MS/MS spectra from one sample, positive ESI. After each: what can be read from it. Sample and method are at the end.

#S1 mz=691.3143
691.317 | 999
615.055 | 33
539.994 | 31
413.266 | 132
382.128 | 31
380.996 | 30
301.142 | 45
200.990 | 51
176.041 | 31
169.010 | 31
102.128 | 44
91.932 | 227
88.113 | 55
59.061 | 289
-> Ion formula probably C34H54NaO9P2+. Another ion of the same compound would help confirm this. Observed at 5.2 min.

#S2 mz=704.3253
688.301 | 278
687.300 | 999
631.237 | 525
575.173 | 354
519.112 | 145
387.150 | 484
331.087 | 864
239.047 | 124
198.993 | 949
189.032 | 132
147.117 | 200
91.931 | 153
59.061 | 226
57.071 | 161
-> Ranked ion formulas (unconfirmed): C38H44F2N5O6+ (score 0.84, explains 96%). Under C38H44F2N5O6+: fragments: 687.300 C38H41F2N4O6+, 631.237 C34H33F2N4O6+, 575.173 C30H25F2N4O6+, 519.112 C26H17F2N4O6+, 147.117 C11H15+, 59.061 C2H7N2+, 57.071 C4H9+. Precursor loses NH3 to 687.300. Observed at 5.2 min.

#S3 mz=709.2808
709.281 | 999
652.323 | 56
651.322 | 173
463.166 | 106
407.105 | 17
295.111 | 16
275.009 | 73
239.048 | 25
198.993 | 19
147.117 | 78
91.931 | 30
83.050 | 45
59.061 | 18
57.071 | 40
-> Small ions: 59.061 C2H7N2+, 57.071 C4H9+. Observed at 5.2 min.

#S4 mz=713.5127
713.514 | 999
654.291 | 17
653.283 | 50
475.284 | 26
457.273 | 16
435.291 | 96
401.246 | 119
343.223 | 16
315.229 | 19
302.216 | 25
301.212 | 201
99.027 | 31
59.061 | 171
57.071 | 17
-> Small ions: 59.061 C2H7N2+, 57.071 C4H9+. Observed at 5.2 min.

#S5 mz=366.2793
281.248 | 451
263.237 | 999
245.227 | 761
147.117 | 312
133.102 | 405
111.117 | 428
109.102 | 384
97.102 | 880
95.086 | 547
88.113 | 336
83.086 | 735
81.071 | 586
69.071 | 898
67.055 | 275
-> Ion formula probably C19H41ClNO3+. Another ion of the same compound would help confirm this. Observed at 5.2 min.
Assigned peaks: 67.055 C5H7+ | 69.071 C5H9+ | 81.071 C6H9+ | 83.086 C6H11+ | 95.086 C7H11+ | 97.102 C7H13+ | 109.102 C8H13+ | 111.117 C8H15+ | 133.102 C10H13+ | 147.117 C11H15+

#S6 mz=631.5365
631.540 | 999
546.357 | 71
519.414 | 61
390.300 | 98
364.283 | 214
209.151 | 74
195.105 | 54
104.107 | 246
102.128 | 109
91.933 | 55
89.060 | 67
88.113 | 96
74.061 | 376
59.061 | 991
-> Small ions: 104.107 C5H14NO+, 102.128 C6H16N+, 89.060 C4H9O2+, 88.113 C5H14N+, 74.061 C3H8NO+, 59.061 C2H7N2+. Observed at 5.1 min.

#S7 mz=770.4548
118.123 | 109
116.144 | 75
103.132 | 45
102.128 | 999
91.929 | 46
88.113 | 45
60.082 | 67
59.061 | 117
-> Small ions: 118.123 C6H16NO+, 116.144 C7H18N+, 102.128 C6H16N+, 60.082 C3H10N+, 59.061 C2H7N2+. Observed at 5.2 min.

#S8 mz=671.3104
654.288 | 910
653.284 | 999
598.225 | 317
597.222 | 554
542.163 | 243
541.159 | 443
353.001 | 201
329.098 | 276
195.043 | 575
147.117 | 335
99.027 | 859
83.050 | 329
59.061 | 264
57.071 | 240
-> Ranked ion formulas (unconfirmed): C34H47N4O8S+ (score 0.15, explains 100%). Precursor loses NH3 to 654.288. Small ions: 147.117 C11H15+, 59.061 C2H7N2+, 57.071 C4H9+. Observed at 5.2 min.

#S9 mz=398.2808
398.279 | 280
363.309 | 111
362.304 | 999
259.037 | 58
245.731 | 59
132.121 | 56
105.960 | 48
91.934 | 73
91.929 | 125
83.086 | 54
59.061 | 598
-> Precursor loses HCl to 362.304. Small ions: 83.086 C6H11+, 59.061 C2H7N2+. Observed at 5.1 min.

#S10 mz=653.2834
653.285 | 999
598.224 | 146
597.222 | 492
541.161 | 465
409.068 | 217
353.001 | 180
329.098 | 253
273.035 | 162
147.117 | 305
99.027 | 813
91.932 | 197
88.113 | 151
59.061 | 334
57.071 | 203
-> Precursor loses C4H8 to 597.222. Small ions: 88.113 C5H14N+, 59.061 C2H7N2+, 57.071 C4H9+. Observed at 5.2 min.

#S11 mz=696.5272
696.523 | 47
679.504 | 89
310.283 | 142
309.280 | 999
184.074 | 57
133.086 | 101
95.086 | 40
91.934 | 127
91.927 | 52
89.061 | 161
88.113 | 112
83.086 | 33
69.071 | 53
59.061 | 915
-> [M+NH4]+ of C36H70O11; a weak lead is CCCCCCCCC=CCCCCCCCC(=O)OCCOCCOCCOCCOCCOCCOCCOCCOCCO or something close to it. Likely class: Fatty Acyls. Observed at 5.2 min.
Assigned peaks: 69.071 C5H9+ | 89.061 C4H9O2+ | 95.086 C7H11+ | 133.086 C6H13O3+ | 309.280 C20H37O2+ | 679.504 C36H71O11+ | 696.523 C36H74NO11+ precursor
Candidates for C36H70O11 [M+NH4]+, with the chance of each: CCCCCCCCC=CCCCCCCCC(=O)OCCOCCOCCOCCOCCOCCOCCOCCOCCO 57% | none of these 43%

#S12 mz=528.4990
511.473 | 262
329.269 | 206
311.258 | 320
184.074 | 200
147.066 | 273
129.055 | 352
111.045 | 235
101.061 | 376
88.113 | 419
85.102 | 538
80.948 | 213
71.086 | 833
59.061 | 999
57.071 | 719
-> Composition C32H66NO4+; not identified further. Likely class: Fatty Acyls. Observed at 5.2 min.
Assigned peaks: 57.071 C4H9+ | 71.086 C5H11+ | 85.102 C6H13+ | 101.061 C5H9O2+ | 111.045 C6H7O2+ | 129.055 C6H9O3+ | 147.066 C6H11O4+ | 329.269 C19H37O4+ | 511.473 C32H63O4+

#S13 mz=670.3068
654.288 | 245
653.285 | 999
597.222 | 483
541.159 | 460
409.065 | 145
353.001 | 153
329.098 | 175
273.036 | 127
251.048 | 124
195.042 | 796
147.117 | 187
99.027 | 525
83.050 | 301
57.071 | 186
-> Precursor loses NH3 to 653.285. Small ions: 57.071 C4H9+. Observed at 5.2 min.

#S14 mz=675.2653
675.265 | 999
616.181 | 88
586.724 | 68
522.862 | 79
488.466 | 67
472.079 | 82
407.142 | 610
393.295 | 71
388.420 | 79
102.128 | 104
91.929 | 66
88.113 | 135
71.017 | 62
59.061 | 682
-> Small ions: 102.128 C6H16N+, 88.113 C5H14N+, 59.061 C2H7N2+. Observed at 5.2 min.

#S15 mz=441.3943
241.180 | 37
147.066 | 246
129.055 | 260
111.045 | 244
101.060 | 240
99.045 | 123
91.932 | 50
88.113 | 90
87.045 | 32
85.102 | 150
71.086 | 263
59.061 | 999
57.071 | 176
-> Ion C27H53O4+, likely [M+H]+ of C27H52O4; structure open. Likely class: Fatty Acyls. Observed at 5.1 min.
Assigned peaks: 57.071 C4H9+ | 71.086 C5H11+ | 85.102 C6H13+ | 99.045 C5H7O2+ | 101.060 C5H9O2+ | 111.045 C6H7O2+ | 129.055 C6H9O3+ | 147.066 C6H11O4+
Candidates for C27H52O4 [M+H]+, with the chance of each: CCCCCCCCCCCCCOC(=O)CCCCC(=O)OCCCCCCCC (in silico) 14% | none of these 86%

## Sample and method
Organism or sample type: Homo sapiens
Instrument: Q-Exactive
Preparation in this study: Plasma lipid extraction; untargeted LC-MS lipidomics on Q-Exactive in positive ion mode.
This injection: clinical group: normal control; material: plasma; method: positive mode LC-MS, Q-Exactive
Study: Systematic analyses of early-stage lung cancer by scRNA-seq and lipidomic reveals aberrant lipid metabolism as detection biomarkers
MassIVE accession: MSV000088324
